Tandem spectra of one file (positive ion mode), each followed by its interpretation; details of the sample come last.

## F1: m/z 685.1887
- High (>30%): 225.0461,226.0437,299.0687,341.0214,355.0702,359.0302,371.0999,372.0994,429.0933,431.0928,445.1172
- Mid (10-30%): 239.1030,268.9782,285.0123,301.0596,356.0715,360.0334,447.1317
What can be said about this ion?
Likely siloxane background ion. A better scan would help confirm this. Eluted at 508 s.

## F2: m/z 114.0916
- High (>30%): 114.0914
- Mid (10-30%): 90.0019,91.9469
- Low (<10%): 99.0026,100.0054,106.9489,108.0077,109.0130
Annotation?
Ion formula probably C6H12NO+. Eluted at 508 s.

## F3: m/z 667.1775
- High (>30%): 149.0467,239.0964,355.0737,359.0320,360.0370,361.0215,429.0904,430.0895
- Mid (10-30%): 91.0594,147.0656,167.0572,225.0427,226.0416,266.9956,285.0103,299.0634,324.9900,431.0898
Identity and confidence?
Likely siloxane background ion. A better scan would help confirm this. Eluted at 511 s.

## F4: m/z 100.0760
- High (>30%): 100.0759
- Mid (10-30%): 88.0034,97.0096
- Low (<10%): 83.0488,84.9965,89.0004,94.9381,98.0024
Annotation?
Ion formula probably C5H10NO+. This ion alone may not settle the call. Eluted at 511 s.

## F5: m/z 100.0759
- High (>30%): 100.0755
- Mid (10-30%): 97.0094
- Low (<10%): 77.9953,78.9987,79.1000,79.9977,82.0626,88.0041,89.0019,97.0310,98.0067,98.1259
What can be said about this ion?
Ion formula probably C5H10NO+. This ion alone may not settle the call. Eluted at 512 s.

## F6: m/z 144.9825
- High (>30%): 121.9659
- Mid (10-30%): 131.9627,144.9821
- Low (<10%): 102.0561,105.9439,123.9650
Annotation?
Likely inorganic or metal-containing ion. Eluted at 512 s.

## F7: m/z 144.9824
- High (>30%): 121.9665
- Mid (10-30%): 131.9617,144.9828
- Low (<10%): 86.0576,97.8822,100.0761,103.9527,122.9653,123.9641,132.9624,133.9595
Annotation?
Likely inorganic or metal-containing ion. Eluted at 513 s.

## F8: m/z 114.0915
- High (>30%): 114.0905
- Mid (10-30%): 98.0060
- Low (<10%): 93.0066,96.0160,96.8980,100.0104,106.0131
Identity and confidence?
Ion formula probably C6H12NO+. Eluted at 513 s.

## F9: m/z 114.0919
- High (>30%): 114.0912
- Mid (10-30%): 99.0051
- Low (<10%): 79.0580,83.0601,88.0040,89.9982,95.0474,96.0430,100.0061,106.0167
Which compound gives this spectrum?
Ion formula probably C6H12NO+. Eluted at 514 s.

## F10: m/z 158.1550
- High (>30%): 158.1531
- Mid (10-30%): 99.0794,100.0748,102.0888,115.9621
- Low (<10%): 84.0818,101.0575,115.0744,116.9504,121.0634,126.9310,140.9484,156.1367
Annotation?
Composition C9H20NO+; not identified further. A better scan would help confirm this. Eluted at 514 s.

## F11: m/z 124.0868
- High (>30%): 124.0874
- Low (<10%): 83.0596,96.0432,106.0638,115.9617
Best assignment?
Composition C6H10N3+; not identified further. A better scan would help confirm this. Eluted at 515 s.

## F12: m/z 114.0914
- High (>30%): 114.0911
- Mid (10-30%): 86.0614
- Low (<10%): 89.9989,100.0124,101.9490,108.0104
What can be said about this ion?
Ion formula probably C6H12NO+. Eluted at 516 s.

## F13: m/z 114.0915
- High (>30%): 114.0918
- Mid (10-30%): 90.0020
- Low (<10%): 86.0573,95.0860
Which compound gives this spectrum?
Composition C6H12NO+; not identified further. Eluted at 517 s.

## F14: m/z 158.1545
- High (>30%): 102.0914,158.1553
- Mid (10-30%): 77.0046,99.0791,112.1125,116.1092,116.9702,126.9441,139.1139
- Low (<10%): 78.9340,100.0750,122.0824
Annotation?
C9H20NO+; most likely C9H19NO as [M+H]+. No structure assigned. Eluted at 517 s.

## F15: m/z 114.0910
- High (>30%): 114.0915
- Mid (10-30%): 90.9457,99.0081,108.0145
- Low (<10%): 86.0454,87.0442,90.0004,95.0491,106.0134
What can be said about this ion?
Ion formula probably C6H12NO+. A better scan would help confirm this. Eluted at 517 s.

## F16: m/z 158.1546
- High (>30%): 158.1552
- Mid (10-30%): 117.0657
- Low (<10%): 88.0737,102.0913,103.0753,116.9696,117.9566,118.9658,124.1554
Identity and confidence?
Ion formula probably C9H20NO+. Eluted at 518 s.

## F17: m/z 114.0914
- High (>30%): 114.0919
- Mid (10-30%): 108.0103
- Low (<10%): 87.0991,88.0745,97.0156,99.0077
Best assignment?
Ion formula probably C6H12NO+. Eluted at 518 s.

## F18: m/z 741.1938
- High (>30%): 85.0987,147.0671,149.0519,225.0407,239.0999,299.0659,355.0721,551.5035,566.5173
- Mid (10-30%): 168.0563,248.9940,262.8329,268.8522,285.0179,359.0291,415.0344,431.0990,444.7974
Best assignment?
Likely siloxane background ion. A better scan would help confirm this. Eluted at 520 s.

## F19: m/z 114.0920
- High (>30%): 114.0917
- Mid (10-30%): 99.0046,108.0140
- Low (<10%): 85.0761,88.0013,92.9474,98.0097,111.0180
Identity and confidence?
Ion formula probably C6H12NO+. Eluted at 521 s.

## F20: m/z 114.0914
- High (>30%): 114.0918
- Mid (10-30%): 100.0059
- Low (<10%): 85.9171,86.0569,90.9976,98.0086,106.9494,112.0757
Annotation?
Ion formula probably C6H12NO+. Eluted at 522 s.

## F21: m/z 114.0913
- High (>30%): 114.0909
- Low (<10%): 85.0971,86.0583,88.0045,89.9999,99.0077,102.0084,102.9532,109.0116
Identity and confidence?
Ion formula probably C6H12NO+. A better scan would help confirm this. Eluted at 523 s.

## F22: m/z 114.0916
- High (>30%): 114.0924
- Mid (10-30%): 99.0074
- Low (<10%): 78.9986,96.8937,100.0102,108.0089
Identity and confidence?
Ion formula probably C6H12NO+. Eluted at 524 s.

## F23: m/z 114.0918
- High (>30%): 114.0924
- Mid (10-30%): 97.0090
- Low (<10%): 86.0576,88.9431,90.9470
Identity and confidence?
Composition C6H12NO+; not identified further. Eluted at 525 s.

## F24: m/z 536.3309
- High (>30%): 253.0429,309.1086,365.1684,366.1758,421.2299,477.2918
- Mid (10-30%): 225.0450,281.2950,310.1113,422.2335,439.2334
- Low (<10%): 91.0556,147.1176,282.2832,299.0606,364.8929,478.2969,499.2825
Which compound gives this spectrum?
Low-mass fragments fit 147.1176 C11H15+. Eluted at 526 s.

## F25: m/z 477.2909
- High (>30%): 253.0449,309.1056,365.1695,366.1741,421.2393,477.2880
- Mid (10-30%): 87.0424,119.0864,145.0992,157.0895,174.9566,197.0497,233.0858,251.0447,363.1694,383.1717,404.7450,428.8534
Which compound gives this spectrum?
Low-mass fragments fit 119.0864 C9H11+. Eluted at 526 s.

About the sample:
Instrument: maXis
Study design: Fecal metabolomics of infants, comparing those who responded to rotavirus vaccine with those who did not. Stool extracts were profiled by untargeted LC-MS/MS alongside blanks and pooled QC samples.
Run type: blank
Data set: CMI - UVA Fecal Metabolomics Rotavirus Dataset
Keywords: CMI, GNPS, Fecal, Metabolomics
